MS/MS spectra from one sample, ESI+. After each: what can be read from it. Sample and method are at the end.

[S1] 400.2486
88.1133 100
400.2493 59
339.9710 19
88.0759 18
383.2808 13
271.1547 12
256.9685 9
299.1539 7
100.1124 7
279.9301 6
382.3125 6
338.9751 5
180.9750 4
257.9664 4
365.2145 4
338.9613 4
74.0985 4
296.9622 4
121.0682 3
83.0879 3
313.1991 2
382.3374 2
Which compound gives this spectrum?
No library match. Formula candidates: C24H34NO4+, score 0.21. Fragments with one fitting formula: 100.1124 C6H14N+, 88.1133 C5H14N+, 88.0759 C4H10NO+. RT = 18.2 min

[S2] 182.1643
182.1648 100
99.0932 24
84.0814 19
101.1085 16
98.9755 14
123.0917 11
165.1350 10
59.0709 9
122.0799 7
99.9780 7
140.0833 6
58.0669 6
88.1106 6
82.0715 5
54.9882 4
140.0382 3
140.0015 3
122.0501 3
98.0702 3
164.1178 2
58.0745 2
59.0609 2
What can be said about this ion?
Tentative composition C10H20N3+. A better scan would help confirm this. RT = 18.4 min

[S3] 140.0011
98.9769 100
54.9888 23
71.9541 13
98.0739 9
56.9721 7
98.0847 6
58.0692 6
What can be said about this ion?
Likely inorganic or metal-containing ion. Confidence 0.80. RT = 18.4 min

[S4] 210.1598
210.1610 100 C11H20N3O+ precursor
126.0657 57 C5H8N3O+
168.1123 35 C8H14N3O+
193.1431 19
168.0785 11
151.1206 8
127.0820 6
151.0816 6
109.0458 5
59.0550 5
193.0967 5
84.0796 5
182.1308 4
150.0546 4
125.0757 4
82.0274 3
140.0750 3
132.0338 3
126.1046 3
What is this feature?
C11H20N3O+; most likely C11H19N3O as [M+H]+. No structure assigned. A better scan would help confirm this. Confidence 0.74. RT = 18.4 min

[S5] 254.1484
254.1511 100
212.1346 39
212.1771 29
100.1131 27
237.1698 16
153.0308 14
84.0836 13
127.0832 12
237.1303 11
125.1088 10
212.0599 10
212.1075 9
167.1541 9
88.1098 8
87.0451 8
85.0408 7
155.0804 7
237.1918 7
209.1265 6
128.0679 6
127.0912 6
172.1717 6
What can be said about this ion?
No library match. Formula: undetermined. Mass differences fit CH3NO to 209.1265. Fragments with one fitting formula: 167.1541 C10H19N2+, 100.1131 C6H14N+, 87.0451 C4H7O2+, 85.0408 C3H5N2O+. RT = 18.4 min

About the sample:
Sample origin: Homo sapiens
This injection: clinical group: scleroderma, high risk, borderline pulmonary pressures; material: plasma; method: reversed-phase LC-MS, positive mode, QTOF; treatment: peak exercise
Title: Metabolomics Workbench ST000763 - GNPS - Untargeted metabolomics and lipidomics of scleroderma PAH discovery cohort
